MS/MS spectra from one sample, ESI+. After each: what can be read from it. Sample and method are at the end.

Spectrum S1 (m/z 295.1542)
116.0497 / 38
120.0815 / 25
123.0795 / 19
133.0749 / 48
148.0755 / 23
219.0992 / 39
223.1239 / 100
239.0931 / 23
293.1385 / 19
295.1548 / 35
Small ions: 120.0815 C8H10N+, 116.0497 C8H6N+. Often a marker: 120.0815 (phenylalanine immonium); isomers are possible. Formula: undetermined. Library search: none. tR 163 s.

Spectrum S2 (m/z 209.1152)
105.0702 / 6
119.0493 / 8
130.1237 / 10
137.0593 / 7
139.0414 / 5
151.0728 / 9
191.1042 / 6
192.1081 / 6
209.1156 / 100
Ion formula probably C10H18NaO3+. tR 164 s.

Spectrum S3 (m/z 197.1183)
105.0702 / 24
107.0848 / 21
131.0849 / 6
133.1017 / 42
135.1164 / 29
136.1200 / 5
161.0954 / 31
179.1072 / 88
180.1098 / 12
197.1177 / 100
[M+H]+ of C11H16O3, probably Loliolide, CC1(C)CC(O)CC2(C)OC(=O)C=C12. Likely class: Benzofurans. tR 168 s.
Fragment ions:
- m/z 197.1177 precursor
- m/z 179.1072 C11H15O2+ (loss of H2O)
- m/z 161.0954 C11H13O+ (loss of 2 H2O)
- m/z 135.1164 C10H15+ (loss of CH2O3)
- m/z 133.1017 C10H13+ (loss of CH2O2 + H2O)
- m/z 131.0849 C10H11+ (loss of CH6O3)
- m/z 107.0848 C8H11+ (loss of C3H6O3)
- m/z 105.0702 C8H9+ (loss of C3H8O3)
Ranked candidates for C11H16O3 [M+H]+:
- Loliolide, CC1(C)CC(O)CC2(C)OC(=O)C=C12 (0.82)
- not listed (0.18)

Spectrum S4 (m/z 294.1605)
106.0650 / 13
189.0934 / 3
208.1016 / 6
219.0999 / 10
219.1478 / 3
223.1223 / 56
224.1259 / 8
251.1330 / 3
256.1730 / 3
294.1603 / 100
Ion C18H20N3O+, likely [M+H]+ of C18H19N3O; structure open. tR 168 s.
Fragment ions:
- m/z 294.1603 precursor
- m/z 223.1223 C15H15N2+ (loss of C3H5NO)
- m/z 106.0650 C7H8N+ (loss of C11H12N2O)

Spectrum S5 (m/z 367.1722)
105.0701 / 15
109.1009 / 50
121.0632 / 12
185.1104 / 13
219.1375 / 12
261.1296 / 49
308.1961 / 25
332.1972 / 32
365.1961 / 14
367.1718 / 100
Small ions: 109.1009 C8H13+, 105.0701 C8H9+. Formula: undetermined. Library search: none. tR 170 s.

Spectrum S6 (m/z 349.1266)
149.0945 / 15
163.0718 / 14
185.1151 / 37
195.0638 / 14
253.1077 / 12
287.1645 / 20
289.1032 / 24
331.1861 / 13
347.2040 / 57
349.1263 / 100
Ion formula probably C16H22NaO7+. This scan alone may not settle the call. tR 173 s.

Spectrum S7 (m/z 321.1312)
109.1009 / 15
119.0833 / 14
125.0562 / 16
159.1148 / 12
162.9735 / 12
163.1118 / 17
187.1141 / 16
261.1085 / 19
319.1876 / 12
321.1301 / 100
Composition C15H22NaO6+; not identified further. tR 174 s.

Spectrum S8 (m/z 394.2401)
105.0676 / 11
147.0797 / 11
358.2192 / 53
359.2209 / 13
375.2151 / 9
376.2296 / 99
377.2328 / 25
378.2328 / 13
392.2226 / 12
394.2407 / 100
Ion formula probably C22H36NO3S+. This scan alone may not settle the call. tR 174 s.
Fragment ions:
- m/z 394.2407 precursor
- m/z 376.2296 C22H34NO2S+ (loss of H2O)
- m/z 358.2192 C22H32NOS+ (loss of 2 H2O)
- m/z 147.0797 C10H11O+

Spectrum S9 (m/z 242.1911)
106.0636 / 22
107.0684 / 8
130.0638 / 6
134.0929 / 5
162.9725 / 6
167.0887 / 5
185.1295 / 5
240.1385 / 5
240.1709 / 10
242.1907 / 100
Ion formula probably C17H24N+. This scan alone may not settle the call. tR 175 s.

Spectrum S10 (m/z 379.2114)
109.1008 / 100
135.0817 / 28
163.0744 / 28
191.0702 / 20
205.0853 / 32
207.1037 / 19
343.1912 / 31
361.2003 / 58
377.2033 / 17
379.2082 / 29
Ion C21H31O6+, likely [M+H]+ of C21H30O6; structure open. tR 176 s.
Fragment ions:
- m/z 361.2003 C21H29O5+ (loss of H2O)
- m/z 343.1912 C21H27O4+ (loss of 2 H2O)
- m/z 205.0853 C12H13O3+ (loss of C9H18O3)
- m/z 191.0702 C11H11O3+ (loss of C10H20O3)
- m/z 163.0744 C10H11O2+
- m/z 109.1008 C8H13+

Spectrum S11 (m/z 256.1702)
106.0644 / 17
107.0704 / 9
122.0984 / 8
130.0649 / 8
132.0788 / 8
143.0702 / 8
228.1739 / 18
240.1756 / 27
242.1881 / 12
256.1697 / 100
Composition C17H22NO+; not identified further. tR 176 s.

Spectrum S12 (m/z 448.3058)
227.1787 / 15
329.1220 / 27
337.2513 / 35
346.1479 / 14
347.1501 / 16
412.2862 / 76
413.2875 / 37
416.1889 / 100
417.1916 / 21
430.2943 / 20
Composition C26H42NO5+; not identified further. Some main peaks are unassigned, so the spectrum may be mixed. tR 181 s.

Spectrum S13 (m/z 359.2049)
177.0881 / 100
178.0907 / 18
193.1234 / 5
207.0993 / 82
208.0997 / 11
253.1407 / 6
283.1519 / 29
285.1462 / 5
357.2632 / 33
Composition C14H27N6O5+; not identified further. Likely class: Organonitrogen compounds. tR 182 s.
Fragment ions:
- m/z 283.1519 C11H19N6O3+ (loss of C3H8O2)
- m/z 253.1407 C10H17N6O2+ (loss of C4H10O3)
- m/z 207.0993 C10H13N3O2+•
Ranked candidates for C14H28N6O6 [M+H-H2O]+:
- COCN(CO)c1nc(N(COC)COC)nc(N(COC)COC)n1 (0.30)
- not listed (0.70)

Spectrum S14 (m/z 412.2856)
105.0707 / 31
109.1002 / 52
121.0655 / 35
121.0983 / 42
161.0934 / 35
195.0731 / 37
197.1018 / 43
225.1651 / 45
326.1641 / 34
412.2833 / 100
Ion formula probably C26H38NO3+. Some main peaks are unassigned, so the spectrum may be mixed. tR 182 s.

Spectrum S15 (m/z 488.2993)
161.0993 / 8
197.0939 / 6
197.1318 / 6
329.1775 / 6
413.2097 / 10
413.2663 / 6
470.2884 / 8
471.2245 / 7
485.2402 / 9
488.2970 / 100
Ion formula probably C26H43NNaO6+. Likely class: Steroids and steroid derivatives. tR 183 s.
Fragment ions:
- m/z 488.2970 precursor
- m/z 470.2884 C26H41NNaO5+ (loss of H2O)
- m/z 413.2663 C24H38NaO4+ (loss of C2H5NO2)
- m/z 197.1318 C15H17+
- m/z 197.0939 C12H14NaO+
Ranked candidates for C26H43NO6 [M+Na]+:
- CC(CCC(=O)O)C1CCC2C3C(O)CC4CC(OC(=O)CN)CCC4(C)C3CC(O)C12C (0.13)
- CC(CCC(=O)NCC(=O)O)C1CCC2C3CC(O)C4CC(O)CCC4(C)C3CC(O)C12C (0.05)
- not listed (0.82)

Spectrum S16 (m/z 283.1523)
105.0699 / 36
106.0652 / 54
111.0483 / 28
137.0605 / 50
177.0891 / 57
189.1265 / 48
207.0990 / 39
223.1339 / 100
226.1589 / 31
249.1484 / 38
Small ions: 106.0652 C7H8N+, 105.0699 C8H9+. Formula: undetermined. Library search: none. tR 183 s.

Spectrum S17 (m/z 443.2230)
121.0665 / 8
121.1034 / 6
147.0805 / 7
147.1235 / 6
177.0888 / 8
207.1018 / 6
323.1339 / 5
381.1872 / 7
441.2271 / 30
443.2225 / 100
Small ions: 147.1235 C5H15N4O+. Formula: undetermined. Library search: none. tR 185 s.

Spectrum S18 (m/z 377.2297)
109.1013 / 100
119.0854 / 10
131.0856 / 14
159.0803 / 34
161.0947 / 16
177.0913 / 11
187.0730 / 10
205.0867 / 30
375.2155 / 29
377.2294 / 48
Ion formula probably C20H34NaO5+. tR 188 s.
Fragment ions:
- m/z 377.2294 precursor
- m/z 205.0867 C12H13O3+ (loss of C8H21NaO2)
- m/z 187.0730 C10H12NaO2+ (loss of C10H22O3)
- m/z 177.0913 C11H13O2+
- m/z 161.0947 C9H14NaO+
- m/z 159.0803 C11H11O+
- m/z 131.0856 C10H11+
- m/z 119.0854 C9H11+
- m/z 109.1013 C8H13+

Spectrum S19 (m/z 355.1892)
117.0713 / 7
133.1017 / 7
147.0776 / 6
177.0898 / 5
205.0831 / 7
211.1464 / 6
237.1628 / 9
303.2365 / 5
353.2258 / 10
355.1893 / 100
Ion formula probably C20H28NaO4+. This scan alone may not settle the call. tR 189 s.
Fragment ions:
- m/z 355.1893 precursor
- m/z 205.0831 C10H14NaO3+ (loss of C10H14O)
- m/z 177.0898 C11H13O2+ (loss of C9H15NaO2)
- m/z 147.0776 C8H12NaO+
- m/z 133.1017 C10H13+
Ranked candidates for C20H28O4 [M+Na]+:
- 6-Angeloylfuranofukinol, CC=C(C)C(=O)OC1c2c(C)coc2CC2CCC(O)C(C)C21C (0.22)
- CC=C(C)C(=O)OC1c2c(C)coc2CC2(O)CCCC(C)C12C (0.05)
- not listed (0.73)

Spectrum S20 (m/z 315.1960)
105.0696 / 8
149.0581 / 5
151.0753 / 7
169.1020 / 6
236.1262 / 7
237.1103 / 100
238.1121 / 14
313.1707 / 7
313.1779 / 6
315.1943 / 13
Ion formula probably C20H27O3+. Some main peaks are unassigned, so the spectrum may be mixed. tR 189 s.

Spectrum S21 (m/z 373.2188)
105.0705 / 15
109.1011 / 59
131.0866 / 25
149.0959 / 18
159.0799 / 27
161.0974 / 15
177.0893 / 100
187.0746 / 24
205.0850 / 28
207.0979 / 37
Small ions: 109.1011 C8H13+, 105.0705 C8H9+. Formula: undetermined. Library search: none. tR 191 s.

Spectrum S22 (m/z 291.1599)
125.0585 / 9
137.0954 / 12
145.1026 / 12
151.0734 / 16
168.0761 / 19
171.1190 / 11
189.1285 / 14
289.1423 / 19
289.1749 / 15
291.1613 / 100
Precursor loses C6H10O4 to 145.1026. Formula: undetermined. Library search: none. tR 191 s.

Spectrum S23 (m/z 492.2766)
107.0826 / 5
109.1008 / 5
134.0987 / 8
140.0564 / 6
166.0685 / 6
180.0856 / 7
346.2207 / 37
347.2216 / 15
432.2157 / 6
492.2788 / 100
Ion formula probably C27H42NO5S+. This scan alone may not settle the call. tR 192 s.
Fragment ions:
- m/z 492.2788 precursor
- m/z 346.2207 C21H32NOS+ (loss of C6H10O4)
- m/z 180.0856 C6H14NO5+
- m/z 166.0685 C9H12NS+
- m/z 140.0564 C3H10NO5+
- m/z 134.0987 C6H16NS+
- m/z 109.1008 C8H13+

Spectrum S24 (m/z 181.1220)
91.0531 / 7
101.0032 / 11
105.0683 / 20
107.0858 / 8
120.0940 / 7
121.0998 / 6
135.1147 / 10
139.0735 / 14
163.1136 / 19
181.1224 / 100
Composition C11H17O2+; not identified further. This scan alone may not settle the call. tR 194 s.

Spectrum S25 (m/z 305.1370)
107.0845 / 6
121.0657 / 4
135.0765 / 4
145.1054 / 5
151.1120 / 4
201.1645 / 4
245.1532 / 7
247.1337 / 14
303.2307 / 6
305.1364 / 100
Ion formula probably C15H22NaO5+. tR 195 s.
Fragment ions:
- m/z 305.1364 precursor
- m/z 247.1337 C15H19O3+ (loss of H3NaO2)
- m/z 151.1120 C10H15O+ (loss of C5H7NaO4)
- m/z 121.0657 C8H9O+ (loss of C7H13NaO4)
- m/z 107.0845 C8H11+ (loss of C7H11NaO5)

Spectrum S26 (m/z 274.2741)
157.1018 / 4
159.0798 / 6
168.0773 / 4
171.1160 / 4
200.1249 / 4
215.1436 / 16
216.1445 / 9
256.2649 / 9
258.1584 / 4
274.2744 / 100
Composition C16H36NO2+; not identified further. This scan alone may not settle the call. tR 196 s.

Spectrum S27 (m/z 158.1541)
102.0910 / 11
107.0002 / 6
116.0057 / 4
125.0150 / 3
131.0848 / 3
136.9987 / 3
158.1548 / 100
Ion C9H20NO+, likely [M+H]+ of C9H19NO; structure open. tR 196 s.

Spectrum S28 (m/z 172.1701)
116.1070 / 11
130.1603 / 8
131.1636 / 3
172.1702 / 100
Composition C10H22NO+; not identified further. This scan alone may not settle the call. tR 200 s.

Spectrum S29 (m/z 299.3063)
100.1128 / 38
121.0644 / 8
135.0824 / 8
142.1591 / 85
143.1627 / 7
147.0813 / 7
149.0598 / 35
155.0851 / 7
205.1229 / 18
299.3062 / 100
Small ions: 142.1591 C9H20N+, 100.1128 C6H14N+. Formula: undetermined. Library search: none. tR 200 s.

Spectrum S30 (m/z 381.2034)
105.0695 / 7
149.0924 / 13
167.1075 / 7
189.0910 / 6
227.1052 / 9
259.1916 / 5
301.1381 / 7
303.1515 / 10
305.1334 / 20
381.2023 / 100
Ion formula probably C22H30NaO4+. tR 203 s.

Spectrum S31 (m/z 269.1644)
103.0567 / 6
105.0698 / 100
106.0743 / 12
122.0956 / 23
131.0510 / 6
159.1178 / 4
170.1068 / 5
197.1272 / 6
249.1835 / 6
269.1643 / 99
Candidate ion formulas, none certain: C17H21N2O+ 0.66. If right, neutral C17H20N2O, [M+H]+. If C17H21N2O+: assigned ions: 159.1178 C12H15+, 122.0956 C8H12N+, 105.0698 C8H9+. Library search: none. tR 204 s.

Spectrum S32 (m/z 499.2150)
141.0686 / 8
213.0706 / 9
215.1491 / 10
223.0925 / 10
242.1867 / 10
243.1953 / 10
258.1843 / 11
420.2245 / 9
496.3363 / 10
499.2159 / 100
Composition C22H36NaO11+; not identified further. This scan alone may not settle the call. tR 212 s.

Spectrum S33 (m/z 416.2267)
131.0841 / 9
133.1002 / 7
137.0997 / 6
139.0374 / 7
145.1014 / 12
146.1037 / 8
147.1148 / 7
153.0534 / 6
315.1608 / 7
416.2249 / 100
Ion formula probably C24H34NO3S+. This scan alone may not settle the call. tR 216 s.

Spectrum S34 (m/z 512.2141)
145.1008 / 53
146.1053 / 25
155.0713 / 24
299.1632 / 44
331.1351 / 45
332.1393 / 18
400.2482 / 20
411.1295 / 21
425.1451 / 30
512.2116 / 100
Small ions: 145.1008 C11H13+. Formula: undetermined. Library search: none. tR 228 s.

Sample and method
Source: Cyanobacteria
Mass spectrometer: maXis
Study design: A library of fractions from cyanobacterial collections was profiled by LC-MS/MS for natural product discovery on plates 32, 33 and 34. Runs are fractions of different collections plus solvent blanks; no experimental groups are compared.
Study: Cyanobacteria Plate 32 33 34
Keywords: cyanobacterial extracts
